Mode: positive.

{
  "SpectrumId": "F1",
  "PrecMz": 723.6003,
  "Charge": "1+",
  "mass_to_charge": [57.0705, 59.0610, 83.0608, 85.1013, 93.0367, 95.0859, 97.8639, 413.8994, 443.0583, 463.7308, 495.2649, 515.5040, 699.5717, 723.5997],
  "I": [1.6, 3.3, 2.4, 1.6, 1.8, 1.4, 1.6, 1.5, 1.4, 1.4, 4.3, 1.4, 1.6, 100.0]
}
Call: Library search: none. Formula: undetermined. Small ions: 95.0859 C7H11+, 85.1013 C6H13+, 83.0608 C4H7N2+. Observed at 23.4 min. CE 30.

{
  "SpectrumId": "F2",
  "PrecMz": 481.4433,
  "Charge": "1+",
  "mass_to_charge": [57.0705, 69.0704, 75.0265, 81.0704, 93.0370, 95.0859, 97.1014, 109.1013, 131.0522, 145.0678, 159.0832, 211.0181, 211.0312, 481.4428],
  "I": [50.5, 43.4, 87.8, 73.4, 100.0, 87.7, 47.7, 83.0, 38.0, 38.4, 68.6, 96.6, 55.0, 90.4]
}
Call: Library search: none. Formula candidates: C31H61OS+ 0.52. If right, neutral C31H60OS, [M+H]+. If C31H61OS+: fragments: 159.0832 C8H15OS+, 145.0678 C7H13OS+, 131.0522 C6H11OS+, 109.1013 C8H13+, 97.1014 C7H13+, 95.0859 C7H11+, 93.0370 C3H9OS+, 81.0704 C6H9+, 75.0265 C3H7S+, 69.0704 C5H9+, 57.0705 C4H9+. Observed at 23.4 min. CE 30.

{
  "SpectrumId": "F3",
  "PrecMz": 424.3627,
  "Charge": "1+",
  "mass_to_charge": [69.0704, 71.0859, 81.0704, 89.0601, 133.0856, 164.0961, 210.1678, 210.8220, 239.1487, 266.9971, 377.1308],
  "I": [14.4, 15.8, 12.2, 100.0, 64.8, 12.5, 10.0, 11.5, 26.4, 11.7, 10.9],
  "ann": ["C5H9+", "C5H11+", "C6H9+", "", "", "", "", "", "C10H23O6+", "", ""]
}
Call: [M+NH4]+ of C22H46O6; probably Laureth-5, CCCCCCCCCCCCOCCOCCOCCOCCOCCO or a near isomer. Class: Organooxygen compounds. Estimated probability 0.77. Observed at 23.4 min. CE 30.
Candidates for C22H46O6 [M+NH4]+, with the chance of each: Laureth-5, CCCCCCCCCCCCOCCOCCOCCOCCOCCO (21%); CCCCCCCCCCC(C)OCCOCCOCCOCCOCCO (17%); something else (62%)

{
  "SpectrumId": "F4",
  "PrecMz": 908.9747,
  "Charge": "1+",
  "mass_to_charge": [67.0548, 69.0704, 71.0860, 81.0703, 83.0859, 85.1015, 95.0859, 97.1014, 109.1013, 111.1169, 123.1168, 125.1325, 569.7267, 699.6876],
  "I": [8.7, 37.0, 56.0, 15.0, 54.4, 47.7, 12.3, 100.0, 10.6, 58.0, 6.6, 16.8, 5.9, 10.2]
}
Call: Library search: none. Formula: undetermined. Small ions: 125.1325 C9H17+, 123.1168 C9H15+, 111.1169 C8H15+, 109.1013 C8H13+, 97.1014 C7H13+, 95.0859 C7H11+, 85.1015 C6H13+, 83.0859 C6H11+, 81.0703 C6H9+, 71.0860 C5H11+, 69.0704 C5H9+. Observed at 23.4 min. CE 30.

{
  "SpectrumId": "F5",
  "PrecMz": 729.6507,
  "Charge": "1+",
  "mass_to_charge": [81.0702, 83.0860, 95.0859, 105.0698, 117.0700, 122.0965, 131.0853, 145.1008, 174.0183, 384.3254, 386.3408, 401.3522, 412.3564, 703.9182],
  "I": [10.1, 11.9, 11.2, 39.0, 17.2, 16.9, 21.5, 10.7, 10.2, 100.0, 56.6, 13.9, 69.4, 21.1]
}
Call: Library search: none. Formula: undetermined. Small ions: 131.0853 C10H11+, 122.0965 C8H12N+, 117.0700 C9H9+, 105.0698 C8H9+, 95.0859 C7H11+, 83.0860 C6H11+, 81.0702 C6H9+. Observed at 23.4 min. CE 30.

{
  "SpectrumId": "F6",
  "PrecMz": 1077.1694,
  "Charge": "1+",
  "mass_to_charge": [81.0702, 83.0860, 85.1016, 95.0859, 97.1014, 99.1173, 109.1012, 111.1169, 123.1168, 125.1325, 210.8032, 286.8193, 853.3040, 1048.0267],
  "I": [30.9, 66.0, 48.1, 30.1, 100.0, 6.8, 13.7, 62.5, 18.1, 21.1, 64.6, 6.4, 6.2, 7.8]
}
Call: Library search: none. Formula: undetermined. Small ions: 125.1325 C9H17+, 123.1168 C9H15+, 111.1169 C8H15+, 109.1012 C8H13+, 99.1173 C7H15+, 97.1014 C7H13+, 95.0859 C7H11+, 85.1016 C6H13+, 83.0860 C6H11+, 81.0702 C6H9+. Observed at 23.4 min. CE 30.

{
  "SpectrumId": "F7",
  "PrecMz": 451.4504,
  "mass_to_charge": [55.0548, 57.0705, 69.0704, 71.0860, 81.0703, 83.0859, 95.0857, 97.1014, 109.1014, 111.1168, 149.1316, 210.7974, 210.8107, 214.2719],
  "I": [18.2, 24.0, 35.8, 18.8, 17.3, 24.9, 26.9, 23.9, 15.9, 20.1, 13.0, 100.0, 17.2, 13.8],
  "ann": ["C4H7+", "C4H9+", "C5H9+", "C5H11+", "C6H9+", "C6H11+", "C7H11+", "C7H13+", "C8H13+", "C8H15+", "C11H17+", "", "", ""]
}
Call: Ion formula probably C30H59O2+. Estimated probability 0.74. Observed at 23.4 min. CE 30.
Candidates for C30H60O3 [M+H-H2O]+, with the chance of each: 23-hydroxytriacontanoic acid, CCCCCCCC(O)CCCCCCCCCCCCCCCCCCCCCC(=O)O (7%); something else (93%)

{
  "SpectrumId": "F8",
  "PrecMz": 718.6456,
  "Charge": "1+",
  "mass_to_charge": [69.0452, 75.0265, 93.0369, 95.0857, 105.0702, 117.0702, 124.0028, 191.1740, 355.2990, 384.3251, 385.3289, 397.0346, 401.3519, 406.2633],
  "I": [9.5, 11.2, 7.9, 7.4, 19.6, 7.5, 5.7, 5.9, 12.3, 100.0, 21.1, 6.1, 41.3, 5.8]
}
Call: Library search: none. Formula: undetermined. Small ions: 117.0702 C9H9+, 105.0702 C8H9+, 95.0857 C7H11+, 69.0452 C3H5N2+. Observed at 23.4 min. CE 30.

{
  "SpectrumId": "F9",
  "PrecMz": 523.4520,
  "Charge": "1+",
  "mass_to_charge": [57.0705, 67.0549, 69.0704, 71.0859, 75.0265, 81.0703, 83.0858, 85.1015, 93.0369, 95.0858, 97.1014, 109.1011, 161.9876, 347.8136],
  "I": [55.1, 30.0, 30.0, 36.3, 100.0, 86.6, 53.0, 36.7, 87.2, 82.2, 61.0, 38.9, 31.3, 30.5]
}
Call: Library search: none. Formula: undetermined. Small ions: 109.1011 C8H13+, 97.1014 C7H13+, 95.0858 C7H11+, 85.1015 C6H13+, 83.0858 C6H11+, 81.0703 C6H9+, 71.0859 C5H11+, 69.0704 C5H9+. Observed at 23.4 min. CE 30.

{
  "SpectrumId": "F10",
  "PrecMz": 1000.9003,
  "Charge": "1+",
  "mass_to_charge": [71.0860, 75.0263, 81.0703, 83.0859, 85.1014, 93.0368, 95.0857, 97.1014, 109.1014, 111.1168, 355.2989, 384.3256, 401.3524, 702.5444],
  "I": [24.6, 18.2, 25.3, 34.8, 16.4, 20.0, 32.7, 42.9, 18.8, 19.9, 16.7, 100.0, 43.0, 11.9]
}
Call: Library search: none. Formula: undetermined. Small ions: 111.1168 C8H15+, 109.1014 C8H13+, 97.1014 C7H13+, 95.0857 C7H11+, 85.1014 C6H13+, 83.0859 C6H11+, 81.0703 C6H9+, 71.0860 C5H11+. Observed at 23.4 min. CE 30.

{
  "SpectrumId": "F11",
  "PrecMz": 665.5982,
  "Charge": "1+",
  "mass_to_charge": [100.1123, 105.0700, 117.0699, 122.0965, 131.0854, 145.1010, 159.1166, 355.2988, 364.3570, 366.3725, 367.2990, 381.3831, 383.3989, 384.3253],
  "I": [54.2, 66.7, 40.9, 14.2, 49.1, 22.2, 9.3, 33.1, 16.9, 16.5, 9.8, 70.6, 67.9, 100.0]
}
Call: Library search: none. Formula: undetermined. Small ions: 159.1166 C12H15+, 145.1010 C11H13+, 131.0854 C10H11+, 122.0965 C8H12N+, 117.0699 C9H9+, 105.0700 C8H9+, 100.1123 C6H14N+. The spectrum may be mixed. Observed at 23.4 min. CE 30.

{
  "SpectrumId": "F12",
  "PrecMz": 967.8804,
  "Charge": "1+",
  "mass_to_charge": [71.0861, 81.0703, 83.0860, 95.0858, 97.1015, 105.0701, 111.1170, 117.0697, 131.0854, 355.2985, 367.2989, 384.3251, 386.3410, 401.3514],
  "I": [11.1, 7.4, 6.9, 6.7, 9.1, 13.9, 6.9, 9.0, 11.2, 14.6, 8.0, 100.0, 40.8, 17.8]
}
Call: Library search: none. Formula: undetermined. Small ions: 131.0854 C10H11+, 117.0697 C9H9+, 111.1170 C8H15+, 105.0701 C8H9+, 97.1015 C7H13+, 95.0858 C7H11+, 83.0860 C6H11+, 81.0703 C6H9+, 71.0861 C5H11+. Observed at 23.4 min. CE 30.

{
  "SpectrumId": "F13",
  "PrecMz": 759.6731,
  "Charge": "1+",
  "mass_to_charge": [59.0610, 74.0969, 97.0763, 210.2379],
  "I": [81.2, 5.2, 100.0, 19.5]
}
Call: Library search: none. Formula: undetermined. Small ions: 97.0763 C5H9N2+, 74.0969 C4H12N+. The spectrum may be mixed. Observed at 23.4 min. CE 30.

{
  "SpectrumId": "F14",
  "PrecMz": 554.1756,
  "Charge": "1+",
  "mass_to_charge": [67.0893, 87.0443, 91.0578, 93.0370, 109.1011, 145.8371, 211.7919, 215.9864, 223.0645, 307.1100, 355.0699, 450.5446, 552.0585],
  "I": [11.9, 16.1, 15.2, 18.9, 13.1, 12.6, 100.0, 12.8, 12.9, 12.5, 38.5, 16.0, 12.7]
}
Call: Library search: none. Formula: undetermined. Small ions: 109.1011 C8H13+, 87.0443 C4H7O2+. Observed at 23.4 min. CE 30.

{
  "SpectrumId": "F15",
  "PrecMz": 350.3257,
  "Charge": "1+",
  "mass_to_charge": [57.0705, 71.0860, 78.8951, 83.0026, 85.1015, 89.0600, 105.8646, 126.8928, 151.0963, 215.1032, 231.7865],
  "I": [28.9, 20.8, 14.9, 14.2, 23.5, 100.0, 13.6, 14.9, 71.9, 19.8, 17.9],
  "ann": ["C4H9+", "C5H11+", "", "", "C6H13+", "", "", "", "C6H15O4+", "", ""]
}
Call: Tentatively 2-[2-(2-tridecoxyethoxy)ethoxy]ethanol, CCCCCCCCCCCCCOCCOCCOCCO or a related isomer (C19H40O4, [M+NH4]+). Class: Organooxygen compounds. Estimated probability 0.52. Observed at 23.4 min. CE 30.
Candidates for C19H40O4 [M+NH4]+, with the chance of each: 2-[2-(2-tridecoxyethoxy)ethoxy]ethanol, CCCCCCCCCCCCCOCCOCCOCCO (38%); 2-[2-(2-tridecan-2-yloxyethoxy)ethoxy]ethanol, CCCCCCCCCCCC(C)OCCOCCOCCO (4%); something else (58%)

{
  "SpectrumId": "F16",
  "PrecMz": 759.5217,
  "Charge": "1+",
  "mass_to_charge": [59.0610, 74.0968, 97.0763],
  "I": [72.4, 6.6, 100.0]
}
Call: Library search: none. Formula: undetermined. Small ions: 97.0763 C5H9N2+, 74.0968 C4H12N+. Observed at 23.4 min. CE 30.

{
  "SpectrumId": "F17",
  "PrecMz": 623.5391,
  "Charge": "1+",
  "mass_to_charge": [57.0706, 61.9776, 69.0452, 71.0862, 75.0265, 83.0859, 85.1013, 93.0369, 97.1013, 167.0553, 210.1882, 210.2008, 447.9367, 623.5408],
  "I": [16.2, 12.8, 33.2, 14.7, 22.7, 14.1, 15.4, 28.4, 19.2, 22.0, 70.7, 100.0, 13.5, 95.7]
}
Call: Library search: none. Formula: undetermined. Small ions: 97.1013 C7H13+, 85.1013 C6H13+, 83.0859 C6H11+, 69.0452 C3H5N2+. Observed at 23.4 min. CE 30.

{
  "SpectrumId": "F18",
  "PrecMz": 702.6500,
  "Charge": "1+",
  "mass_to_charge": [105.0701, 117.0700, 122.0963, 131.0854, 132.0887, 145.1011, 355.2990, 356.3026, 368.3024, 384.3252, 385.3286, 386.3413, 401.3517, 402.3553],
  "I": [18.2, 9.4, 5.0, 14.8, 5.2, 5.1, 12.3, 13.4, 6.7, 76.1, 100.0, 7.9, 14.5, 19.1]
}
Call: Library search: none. Formula: undetermined. Small ions: 145.1011 C11H13+, 131.0854 C10H11+, 117.0700 C9H9+, 105.0701 C8H9+. The spectrum may be mixed. Observed at 23.4 min. CE 30.

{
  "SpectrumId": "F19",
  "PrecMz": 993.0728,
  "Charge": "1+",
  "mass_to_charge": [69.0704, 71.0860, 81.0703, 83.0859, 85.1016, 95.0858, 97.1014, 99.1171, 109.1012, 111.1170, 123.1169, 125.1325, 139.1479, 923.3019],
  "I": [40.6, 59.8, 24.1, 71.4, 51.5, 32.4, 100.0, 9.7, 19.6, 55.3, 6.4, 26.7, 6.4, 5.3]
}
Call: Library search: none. Formula: undetermined. Small ions: 139.1479 C10H19+, 125.1325 C9H17+, 123.1169 C9H15+, 111.1170 C8H15+, 109.1012 C8H13+, 99.1171 C7H15+, 97.1014 C7H13+, 95.0858 C7H11+, 85.1016 C6H13+, 83.0859 C6H11+, 81.0703 C6H9+, 71.0860 C5H11+, 69.0704 C5H9+. Observed at 23.4 min. CE 30.

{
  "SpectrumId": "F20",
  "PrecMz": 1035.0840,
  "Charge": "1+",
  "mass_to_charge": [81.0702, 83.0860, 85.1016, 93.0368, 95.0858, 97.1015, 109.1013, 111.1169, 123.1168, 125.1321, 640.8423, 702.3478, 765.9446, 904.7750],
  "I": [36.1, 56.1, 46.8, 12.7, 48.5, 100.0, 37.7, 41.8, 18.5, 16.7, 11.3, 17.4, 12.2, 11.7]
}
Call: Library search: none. Formula: undetermined. Small ions: 125.1321 C9H17+, 123.1168 C9H15+, 111.1169 C8H15+, 109.1013 C8H13+, 97.1015 C7H13+, 95.0858 C7H11+, 85.1016 C6H13+, 83.0860 C6H11+, 81.0702 C6H9+. Observed at 23.4 min. CE 30.

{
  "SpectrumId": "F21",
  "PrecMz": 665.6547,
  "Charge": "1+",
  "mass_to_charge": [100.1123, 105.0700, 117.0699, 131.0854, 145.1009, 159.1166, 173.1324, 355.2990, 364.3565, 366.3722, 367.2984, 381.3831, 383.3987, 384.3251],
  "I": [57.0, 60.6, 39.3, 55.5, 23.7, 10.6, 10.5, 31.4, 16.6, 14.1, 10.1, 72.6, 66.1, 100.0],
  "ann": ["C6H14N+", "C8H9+", "C9H9+", "C10H11+", "C11H13+", "C12H15+", "C13H17+", "C25H39O+", "", "", "", "C24H49N2O+", "", ""]
}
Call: C42H85N2O3+; most likely C42H84N2O3 as [M+H]+. No structure assigned. Estimated probability 0.78. Observed at 23.4 min. CE 30.
Candidates for C42H84N2O3 [M+H]+, with the chance of each: CCCCCCCCCCCCCCCCCC(=O)NCCCCCCNC(=O)CCCCCCCCCCC(O)CCCCCC (in silico) (11%); something else (89%)

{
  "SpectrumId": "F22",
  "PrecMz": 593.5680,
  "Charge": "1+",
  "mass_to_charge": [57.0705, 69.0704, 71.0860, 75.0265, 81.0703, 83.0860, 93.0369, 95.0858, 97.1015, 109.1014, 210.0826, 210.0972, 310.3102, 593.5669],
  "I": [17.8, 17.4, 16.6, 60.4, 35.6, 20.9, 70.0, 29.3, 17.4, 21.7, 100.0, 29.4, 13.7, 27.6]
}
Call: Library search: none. Formula: undetermined. Small ions: 109.1014 C8H13+, 97.1015 C7H13+, 95.0858 C7H11+, 83.0860 C6H11+, 81.0703 C6H9+, 71.0860 C5H11+, 69.0704 C5H9+. Observed at 23.4 min. CE 30.

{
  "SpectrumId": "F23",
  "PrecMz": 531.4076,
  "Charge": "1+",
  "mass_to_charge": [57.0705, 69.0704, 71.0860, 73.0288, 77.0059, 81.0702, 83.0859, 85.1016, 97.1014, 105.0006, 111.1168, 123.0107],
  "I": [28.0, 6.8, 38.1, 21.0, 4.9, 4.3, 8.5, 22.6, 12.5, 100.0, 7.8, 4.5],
  "ann": ["C4H9+", "C5H9+", "C5H11+", "C3H5O2+", "C2H5OS+", "C6H9+", "C6H11+", "C6H13+", "C7H13+", "C3H5O2S+", "C8H15+", "C3H7O3S+"]
}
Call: [M+H]+ of C30H58O5S; probably CCCCCCCCCCCCOC(=O)CCSCCC(=O)OCCCCCCC(O)CCCCC or a near isomer. Class: Carboxylic acids and derivatives. Estimated probability 0.86. Observed at 23.4 min. CE 30.
Candidates for C30H58O5S [M+H]+, with the chance of each: Didodecyl 3,3'-sulphinylbispropionate, CCCCCCCCCCCCOC(=O)CC[S+]([O-])CCC(=O)OCCCCCCCCCCCC (30%); CCCCCCCCCCCCOC(=O)CCSCCC(=O)OCCCCCCC(O)CCCCC (5%); CCCCCCCCCCCCOC(=O)CCSCC(O)C(=O)OCCCCCCCCCCCC (4%); CC(C)CCCCCCCCCOC(=O)CC[S+]([O-])CCC(=O)OCCCCCCCCCC(C)C (in silico) (3%); CCCCCCCCCCCCOC(=O)CCSCCC(=O)OCCCCCCCCCCCCO (in silico) (3%); something else (55%)

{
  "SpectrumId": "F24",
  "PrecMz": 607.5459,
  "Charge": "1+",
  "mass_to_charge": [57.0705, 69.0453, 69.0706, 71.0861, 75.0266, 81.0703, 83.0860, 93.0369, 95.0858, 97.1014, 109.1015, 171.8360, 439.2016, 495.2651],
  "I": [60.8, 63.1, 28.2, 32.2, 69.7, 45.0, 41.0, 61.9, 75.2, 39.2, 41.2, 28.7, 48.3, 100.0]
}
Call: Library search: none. Formula: undetermined. Small ions: 109.1015 C8H13+, 97.1014 C7H13+, 95.0858 C7H11+, 83.0860 C6H11+, 81.0703 C6H9+. Observed at 23.4 min. CE 30.

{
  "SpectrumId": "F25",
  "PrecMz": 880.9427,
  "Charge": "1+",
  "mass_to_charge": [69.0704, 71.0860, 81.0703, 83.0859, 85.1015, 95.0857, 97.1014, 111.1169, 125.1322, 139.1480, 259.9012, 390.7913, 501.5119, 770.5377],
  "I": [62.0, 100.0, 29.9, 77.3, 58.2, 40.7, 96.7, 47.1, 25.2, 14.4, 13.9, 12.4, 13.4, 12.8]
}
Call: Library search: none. Formula: undetermined. Small ions: 139.1480 C10H19+, 125.1322 C9H17+, 111.1169 C8H15+, 97.1014 C7H13+, 95.0857 C7H11+, 85.1015 C6H13+, 83.0859 C6H11+, 81.0703 C6H9+, 71.0860 C5H11+, 69.0704 C5H9+. Observed at 23.4 min. CE 30.

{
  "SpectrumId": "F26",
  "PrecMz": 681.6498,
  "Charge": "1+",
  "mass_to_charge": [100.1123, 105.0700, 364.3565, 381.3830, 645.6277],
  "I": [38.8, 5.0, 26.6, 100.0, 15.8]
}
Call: Ion formula C42H85N2O4+; adduct and structure open. Observed at 23.4 min. CE 30.

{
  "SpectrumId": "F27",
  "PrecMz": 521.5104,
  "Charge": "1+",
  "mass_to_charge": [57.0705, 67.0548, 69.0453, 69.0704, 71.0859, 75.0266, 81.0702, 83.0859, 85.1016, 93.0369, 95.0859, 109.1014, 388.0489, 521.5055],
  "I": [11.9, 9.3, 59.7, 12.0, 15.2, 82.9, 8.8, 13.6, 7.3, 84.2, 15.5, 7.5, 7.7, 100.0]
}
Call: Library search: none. Formula: undetermined. Small ions: 109.1014 C8H13+, 95.0859 C7H11+, 85.1016 C6H13+, 83.0859 C6H11+, 81.0702 C6H9+, 71.0859 C5H11+, 69.0704 C5H9+, 69.0453 C3H5N2+, 67.0548 C5H7+. Observed at 23.4 min. CE 30.

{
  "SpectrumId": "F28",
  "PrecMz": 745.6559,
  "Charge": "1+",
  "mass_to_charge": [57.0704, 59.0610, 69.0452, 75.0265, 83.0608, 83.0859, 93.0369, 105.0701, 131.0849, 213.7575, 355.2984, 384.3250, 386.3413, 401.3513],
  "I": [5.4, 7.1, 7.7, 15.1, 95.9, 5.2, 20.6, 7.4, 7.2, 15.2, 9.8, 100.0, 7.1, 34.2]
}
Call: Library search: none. Formula candidates: C45H85N4O4+ 0.08. Small ions: 105.0701 C8H9+, 83.0859 C6H11+, 83.0608 C4H7N2+, 69.0452 C3H5N2+, 57.0704 C4H9+. Observed at 23.5 min. CE 30.

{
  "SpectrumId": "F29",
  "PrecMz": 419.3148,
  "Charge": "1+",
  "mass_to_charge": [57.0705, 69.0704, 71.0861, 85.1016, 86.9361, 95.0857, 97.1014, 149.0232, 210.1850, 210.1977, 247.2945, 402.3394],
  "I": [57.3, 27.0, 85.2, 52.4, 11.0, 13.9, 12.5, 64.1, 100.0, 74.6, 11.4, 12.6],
  "ann": ["C4H9+", "C5H9+", "C5H11+", "C6H13+", "", "C7H11+", "C7H13+", "C8H5O3+", "", "", "", ""]
}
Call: Ion formula C26H43O4+; adduct and structure open. Class: Benzene and substituted derivatives. This scan alone may not settle the call. Estimated probability 0.97. Observed at 23.5 min. CE 30.

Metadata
MS platform: Thermo Q Exactive HF-X Orbitrap
Preparation in this study: Plasma fractionated by FPLC (Superose 6); lipids extracted with MTBE/methanol/water with SPLASH internal standard; reversed-phase C30 LC-MS, Q Exactive HF-X, polarity switching, 200-1400 m/z.
Run details: run type: pooled QC; method: reversed phase C30, polarity switching; sample source: Plasma VLDL Fraction; material: Blood (plasma); chromatography: Reversed phase; Thermo Accucore C30 (150 x 2.1 mm, 2.6 µm)
Study: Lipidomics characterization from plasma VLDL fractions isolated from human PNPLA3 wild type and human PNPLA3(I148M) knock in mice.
